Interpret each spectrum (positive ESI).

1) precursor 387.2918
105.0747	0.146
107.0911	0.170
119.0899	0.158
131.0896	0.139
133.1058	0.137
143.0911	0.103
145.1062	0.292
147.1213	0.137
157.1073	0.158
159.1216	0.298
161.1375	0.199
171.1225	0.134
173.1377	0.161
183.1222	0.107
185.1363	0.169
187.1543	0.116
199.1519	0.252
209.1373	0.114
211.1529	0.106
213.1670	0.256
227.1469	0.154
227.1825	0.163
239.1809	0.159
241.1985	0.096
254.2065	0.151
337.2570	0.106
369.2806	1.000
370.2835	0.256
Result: Ion formula C25H39O3+; adduct and structure open. A better scan would help confirm this. Some main peaks are unassigned, so the spectrum may be mixed. Retention 6.1 min.

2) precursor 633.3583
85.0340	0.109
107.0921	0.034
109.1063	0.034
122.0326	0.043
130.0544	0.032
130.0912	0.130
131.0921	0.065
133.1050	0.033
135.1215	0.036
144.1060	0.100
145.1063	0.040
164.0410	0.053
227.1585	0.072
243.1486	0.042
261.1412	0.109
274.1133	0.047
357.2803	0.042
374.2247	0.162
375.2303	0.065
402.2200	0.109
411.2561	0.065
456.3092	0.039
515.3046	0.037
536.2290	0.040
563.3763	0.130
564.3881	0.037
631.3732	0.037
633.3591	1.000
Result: Not annotated. Retention 6.1 min.

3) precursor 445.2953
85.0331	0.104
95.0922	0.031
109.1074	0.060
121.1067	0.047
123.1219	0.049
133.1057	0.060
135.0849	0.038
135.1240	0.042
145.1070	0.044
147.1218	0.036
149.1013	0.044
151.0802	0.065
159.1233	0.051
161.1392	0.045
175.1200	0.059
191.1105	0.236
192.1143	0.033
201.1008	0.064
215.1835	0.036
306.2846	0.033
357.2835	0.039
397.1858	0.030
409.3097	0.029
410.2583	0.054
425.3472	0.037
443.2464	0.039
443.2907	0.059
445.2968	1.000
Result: Losses from the precursor: H2O + NH3 to 410.2583. Retention 6.1 min.

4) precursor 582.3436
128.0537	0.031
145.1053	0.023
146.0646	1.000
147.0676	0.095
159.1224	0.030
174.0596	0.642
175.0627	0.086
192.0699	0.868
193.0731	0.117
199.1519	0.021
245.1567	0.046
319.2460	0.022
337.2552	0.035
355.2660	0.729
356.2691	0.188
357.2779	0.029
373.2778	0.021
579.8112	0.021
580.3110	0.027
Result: Ion formula C34H48NO7+; adduct and structure open. A better scan would help confirm this. Retention 6.3 min.

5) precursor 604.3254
146.0651	0.028
174.0604	0.032
192.0699	0.040
214.0516	1.000 C12H8NO3+
215.0547	0.129
355.2666	0.038
356.2722	0.021
413.2688	0.411
414.2709	0.136
431.2778	0.032
604.3265	0.836 C34H47NNaO7+ (precursor)
Result: Tentative composition C34H47NNaO7+. Estimated probability 0.64. Retention 6.3 min.
Possible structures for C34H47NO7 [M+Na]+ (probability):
  CC(CCC(=O)O)C1CCC2C3C(O)CC4CC(OC(=O)CC5C(=O)Nc6ccccc65)CCC4(C)C3CC(O)C12C (in silico), p=0.23
  something else, p=0.77

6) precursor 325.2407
85.1080	0.067
91.0605	0.049
93.0740	0.045
107.0904	0.083
109.1076	0.064
111.0849	0.055
111.1236	0.074
119.0904	0.049
121.1071	0.107
123.0497	0.061
135.1219	0.047
137.0998	0.067
139.1184	0.078
153.0958	0.328
155.1110	0.231
167.1466	0.053
181.1632	0.053
195.1425	0.281
195.1772	0.046 C13H23O+ (C6H10O3 lost)
196.1485	0.068
209.1581	0.078
223.1729	0.073 C14H23O2+ (C5H10O2 lost)
237.1852	0.050 C15H25O2+ (C4H8O2 lost)
251.2408	0.096 C17H31O+ (C2H2O3 lost)
279.2341	1.000 C18H31O2+ (CH2O2 lost)
280.2379	0.094
289.2217	0.046
307.2308	0.590 C19H31O3+ (H2O lost)
Result: Tentative composition C19H33O4+. Estimated probability 0.74. Retention 6.3 min.

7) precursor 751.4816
131.0747	0.005
679.4597	0.067 C33H68NaO12+ (C3H4O2 lost)
680.4650	0.022
751.4818	1.000 C36H72NaO14+ (precursor)
Result: Tentative composition C36H72NaO14+. This ion alone may not settle the call. Estimated probability 0.80. Retention 6.3 min.

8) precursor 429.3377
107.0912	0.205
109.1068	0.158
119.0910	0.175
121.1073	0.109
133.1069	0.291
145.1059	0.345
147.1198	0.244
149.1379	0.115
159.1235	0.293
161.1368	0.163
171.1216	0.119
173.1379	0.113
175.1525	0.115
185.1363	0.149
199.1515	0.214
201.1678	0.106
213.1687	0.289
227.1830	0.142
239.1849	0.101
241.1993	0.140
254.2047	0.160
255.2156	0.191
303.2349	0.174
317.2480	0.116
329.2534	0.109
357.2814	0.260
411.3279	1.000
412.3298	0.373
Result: Ion formula C28H45O3+; adduct and structure open. A better scan would help confirm this. Some main peaks are unassigned, so the spectrum may be mixed. Retention 6.4 min.

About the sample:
Species: Mus musculus
Acquired on: impact
Extract: 50% methanol
Health: Chagas disease (infected)
Infection phase: post
Method: LC-MS C18 positive ESI, maXis Impact
Latitude and longitude as deposited: 32.84 N, 117.26 W
Treatment: Trypanosoma cruzi infection (CL+Luc)
Material: feces
Time: day 49 post-infection
Keywords: Chagas, fecal, Trypanosoma cruzi
